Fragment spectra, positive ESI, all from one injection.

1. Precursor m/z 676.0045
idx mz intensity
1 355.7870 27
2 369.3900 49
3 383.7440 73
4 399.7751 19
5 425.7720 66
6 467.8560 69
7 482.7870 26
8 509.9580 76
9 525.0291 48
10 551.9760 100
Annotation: Reads as inorganic or metal-containing ion. Retention 46.5 min.

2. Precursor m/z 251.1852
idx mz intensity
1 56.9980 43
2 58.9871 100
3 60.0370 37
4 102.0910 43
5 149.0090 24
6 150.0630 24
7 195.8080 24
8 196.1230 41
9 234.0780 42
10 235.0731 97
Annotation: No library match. No formula scored well. Retention 46.5 min.

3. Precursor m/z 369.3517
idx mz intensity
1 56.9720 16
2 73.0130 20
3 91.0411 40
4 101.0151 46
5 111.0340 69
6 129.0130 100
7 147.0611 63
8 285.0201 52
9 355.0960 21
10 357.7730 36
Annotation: Tentative composition C27H45+. Possibly formed in the source. Much of the strong signal is not assigned to this ion. Retention 46.5 min.

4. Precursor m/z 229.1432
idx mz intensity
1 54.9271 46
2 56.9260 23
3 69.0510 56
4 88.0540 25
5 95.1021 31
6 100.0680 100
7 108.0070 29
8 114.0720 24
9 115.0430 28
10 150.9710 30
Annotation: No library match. No formula scored well. Retention 46.5 min.

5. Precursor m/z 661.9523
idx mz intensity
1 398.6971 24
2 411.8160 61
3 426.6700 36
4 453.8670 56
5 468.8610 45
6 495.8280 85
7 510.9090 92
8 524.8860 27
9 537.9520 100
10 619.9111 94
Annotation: Reads as inorganic or metal-containing ion. Retention 46.5 min.

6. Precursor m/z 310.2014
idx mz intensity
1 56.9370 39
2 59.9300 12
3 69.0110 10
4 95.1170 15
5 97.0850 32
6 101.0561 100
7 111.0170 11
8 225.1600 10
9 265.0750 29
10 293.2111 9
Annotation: Tentative composition C17H28NO4+. Much of the strong signal is not assigned to this ion. Retention 46.5 min.

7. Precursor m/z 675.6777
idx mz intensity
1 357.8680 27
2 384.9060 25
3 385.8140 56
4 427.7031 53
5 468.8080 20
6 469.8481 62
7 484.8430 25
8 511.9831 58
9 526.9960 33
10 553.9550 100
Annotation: Reads as inorganic or metal-containing ion. Retention 46.5 min.

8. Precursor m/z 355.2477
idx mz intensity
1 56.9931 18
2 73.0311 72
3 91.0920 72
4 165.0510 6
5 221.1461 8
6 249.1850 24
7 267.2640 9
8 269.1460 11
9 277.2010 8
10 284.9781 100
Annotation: Tentative composition C20H35O5+. This ion alone may not settle the call. Much of the strong signal is not assigned to this ion. Retention 46.5 min.

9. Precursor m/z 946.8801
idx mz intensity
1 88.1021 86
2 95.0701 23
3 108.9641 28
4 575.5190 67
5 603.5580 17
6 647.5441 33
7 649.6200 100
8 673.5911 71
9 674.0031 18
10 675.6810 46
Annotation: Tentative composition C60H116NO6+. Retention 46.5 min.

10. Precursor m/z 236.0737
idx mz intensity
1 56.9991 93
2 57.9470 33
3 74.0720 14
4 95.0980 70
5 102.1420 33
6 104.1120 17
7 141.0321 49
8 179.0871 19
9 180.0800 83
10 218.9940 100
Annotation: Tentative composition C12H14NO2S+. This scan alone may not settle the call. Retention 46.5 min.

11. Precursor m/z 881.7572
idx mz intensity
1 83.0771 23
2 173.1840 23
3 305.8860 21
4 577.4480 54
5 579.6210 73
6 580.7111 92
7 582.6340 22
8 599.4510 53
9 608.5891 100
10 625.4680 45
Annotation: Tentative composition C55H102NaO6+. This ion alone may not settle the call. Retention 46.4 min.

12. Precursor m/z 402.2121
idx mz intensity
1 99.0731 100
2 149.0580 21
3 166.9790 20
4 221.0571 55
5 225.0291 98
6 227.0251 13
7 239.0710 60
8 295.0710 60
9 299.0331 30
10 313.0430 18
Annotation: Reads as siloxane background ion. This scan alone may not settle the call. Retention 46.5 min.

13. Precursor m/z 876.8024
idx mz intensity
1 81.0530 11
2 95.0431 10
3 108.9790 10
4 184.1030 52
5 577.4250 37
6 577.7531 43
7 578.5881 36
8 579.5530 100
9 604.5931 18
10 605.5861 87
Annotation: Tentative composition C55H106NO6+. Retention 46.5 min.

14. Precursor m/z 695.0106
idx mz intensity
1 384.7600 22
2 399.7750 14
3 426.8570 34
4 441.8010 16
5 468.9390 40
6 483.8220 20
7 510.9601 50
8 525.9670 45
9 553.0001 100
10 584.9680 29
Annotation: Reads as inorganic or metal-containing ion. Retention 46.5 min.

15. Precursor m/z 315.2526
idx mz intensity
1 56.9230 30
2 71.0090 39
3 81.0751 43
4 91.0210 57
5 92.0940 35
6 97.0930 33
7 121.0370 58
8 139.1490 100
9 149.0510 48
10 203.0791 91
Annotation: The ion is C18H35O4+. This scan alone may not settle the call. Much of the strong signal is not assigned to this ion. Retention 46.5 min.

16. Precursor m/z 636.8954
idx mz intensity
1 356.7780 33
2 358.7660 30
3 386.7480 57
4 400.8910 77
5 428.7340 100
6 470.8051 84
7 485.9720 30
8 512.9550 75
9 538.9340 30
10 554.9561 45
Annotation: Reads as inorganic or metal-containing ion. Retention 46.5 min.

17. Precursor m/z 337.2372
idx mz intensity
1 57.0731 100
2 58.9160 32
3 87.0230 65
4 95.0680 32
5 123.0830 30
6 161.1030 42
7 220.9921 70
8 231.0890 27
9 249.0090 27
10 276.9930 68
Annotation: Tentative composition C20H33O4+. Much of the strong signal is not assigned to this ion. Retention 46.5 min.

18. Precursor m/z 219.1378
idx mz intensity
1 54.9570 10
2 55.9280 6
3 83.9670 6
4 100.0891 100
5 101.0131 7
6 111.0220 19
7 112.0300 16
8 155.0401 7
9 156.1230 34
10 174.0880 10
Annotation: Tentative composition C14H19O2+. Retention 46.5 min.

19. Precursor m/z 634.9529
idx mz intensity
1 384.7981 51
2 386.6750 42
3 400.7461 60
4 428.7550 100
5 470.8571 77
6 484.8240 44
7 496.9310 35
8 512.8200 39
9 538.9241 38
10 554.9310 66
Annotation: Reads as inorganic or metal-containing ion. Retention 46.5 min.

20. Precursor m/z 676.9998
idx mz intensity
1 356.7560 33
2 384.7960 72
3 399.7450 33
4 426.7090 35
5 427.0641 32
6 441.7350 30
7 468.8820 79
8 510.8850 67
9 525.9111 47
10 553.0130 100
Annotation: Reads as inorganic or metal-containing ion. Retention 46.5 min.

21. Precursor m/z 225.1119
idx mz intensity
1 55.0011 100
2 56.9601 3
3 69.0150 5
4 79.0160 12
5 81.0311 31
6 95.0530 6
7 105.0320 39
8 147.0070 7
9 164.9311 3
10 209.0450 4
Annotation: The ion is C12H17O4+. This scan alone may not settle the call. Retention 46.5 min.

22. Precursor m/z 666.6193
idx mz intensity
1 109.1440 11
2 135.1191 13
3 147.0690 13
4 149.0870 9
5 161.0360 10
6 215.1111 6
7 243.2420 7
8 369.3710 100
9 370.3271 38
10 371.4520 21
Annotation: Tentative composition C45H80NO2+. Retention 46.5 min.

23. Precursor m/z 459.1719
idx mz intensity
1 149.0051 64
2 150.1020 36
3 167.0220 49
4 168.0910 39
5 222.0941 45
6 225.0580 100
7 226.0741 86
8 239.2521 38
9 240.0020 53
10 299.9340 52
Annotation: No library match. No formula scored well. Retention 46.5 min.

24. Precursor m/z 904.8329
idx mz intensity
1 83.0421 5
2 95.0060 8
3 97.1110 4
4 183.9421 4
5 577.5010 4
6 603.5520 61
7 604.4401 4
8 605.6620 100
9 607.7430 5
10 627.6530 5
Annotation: Tentative composition C57H110NO6+. Retention 46.5 min.

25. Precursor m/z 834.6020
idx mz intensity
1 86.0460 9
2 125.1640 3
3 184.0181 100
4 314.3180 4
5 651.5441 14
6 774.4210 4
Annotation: The ion is C48H85NO8P+. This scan alone may not settle the call. Much of the strong signal is not assigned to this ion. Retention 46.5 min.

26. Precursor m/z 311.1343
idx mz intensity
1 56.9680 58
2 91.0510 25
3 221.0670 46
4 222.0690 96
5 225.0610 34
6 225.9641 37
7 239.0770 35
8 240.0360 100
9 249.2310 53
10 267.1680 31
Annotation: Reads as siloxane background ion. This scan alone may not settle the call. Retention 46.5 min.

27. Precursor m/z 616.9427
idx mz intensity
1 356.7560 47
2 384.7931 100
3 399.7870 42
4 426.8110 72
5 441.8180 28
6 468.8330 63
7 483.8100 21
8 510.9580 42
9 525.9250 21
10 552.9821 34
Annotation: Reads as inorganic or metal-containing ion. Retention 46.5 min.

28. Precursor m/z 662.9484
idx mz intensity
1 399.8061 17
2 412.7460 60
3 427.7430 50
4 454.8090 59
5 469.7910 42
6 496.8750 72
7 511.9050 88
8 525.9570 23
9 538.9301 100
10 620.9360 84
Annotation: Reads as inorganic or metal-containing ion. Retention 46.5 min.

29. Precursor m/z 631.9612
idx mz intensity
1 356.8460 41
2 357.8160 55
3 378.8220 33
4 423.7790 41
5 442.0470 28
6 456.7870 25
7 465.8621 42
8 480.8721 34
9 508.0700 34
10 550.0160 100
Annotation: Reads as inorganic or metal-containing ion. Retention 46.5 min.

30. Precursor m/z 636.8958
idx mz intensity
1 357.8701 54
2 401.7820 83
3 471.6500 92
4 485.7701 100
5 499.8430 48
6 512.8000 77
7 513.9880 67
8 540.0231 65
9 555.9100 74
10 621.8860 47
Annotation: Reads as inorganic or metal-containing ion. Retention 46.5 min.

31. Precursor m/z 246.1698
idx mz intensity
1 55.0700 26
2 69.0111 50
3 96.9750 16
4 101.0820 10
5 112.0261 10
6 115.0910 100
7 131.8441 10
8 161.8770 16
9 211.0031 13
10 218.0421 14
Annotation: Tentative composition C12H24NO4+. Much of the strong signal is not assigned to this ion. Retention 46.5 min.

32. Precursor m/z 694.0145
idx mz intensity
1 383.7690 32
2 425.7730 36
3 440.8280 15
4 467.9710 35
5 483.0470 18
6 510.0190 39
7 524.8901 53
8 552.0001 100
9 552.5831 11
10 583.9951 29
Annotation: Reads as inorganic or metal-containing ion. Retention 46.5 min.

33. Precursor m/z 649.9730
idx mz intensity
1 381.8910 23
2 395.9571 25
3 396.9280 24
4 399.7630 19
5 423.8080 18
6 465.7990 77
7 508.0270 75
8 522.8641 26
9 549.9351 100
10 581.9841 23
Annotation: Reads as inorganic or metal-containing ion. Retention 46.5 min.

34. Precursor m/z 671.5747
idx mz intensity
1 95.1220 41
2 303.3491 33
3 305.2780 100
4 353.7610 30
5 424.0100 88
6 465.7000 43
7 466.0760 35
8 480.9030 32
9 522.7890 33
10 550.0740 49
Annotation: Tentative composition C45H76NaO2+. This ion alone may not settle the call. Much of the strong signal is not assigned to this ion. Retention 46.5 min.

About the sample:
Organism or sample type: Homo sapiens
Mass spectrometer: Orbitrap Eclipse
Study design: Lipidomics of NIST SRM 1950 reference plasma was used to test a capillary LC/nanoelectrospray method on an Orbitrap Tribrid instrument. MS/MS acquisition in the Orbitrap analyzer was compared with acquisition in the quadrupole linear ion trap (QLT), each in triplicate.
Method: MS/MS in quadrupole linear ion trap
Material: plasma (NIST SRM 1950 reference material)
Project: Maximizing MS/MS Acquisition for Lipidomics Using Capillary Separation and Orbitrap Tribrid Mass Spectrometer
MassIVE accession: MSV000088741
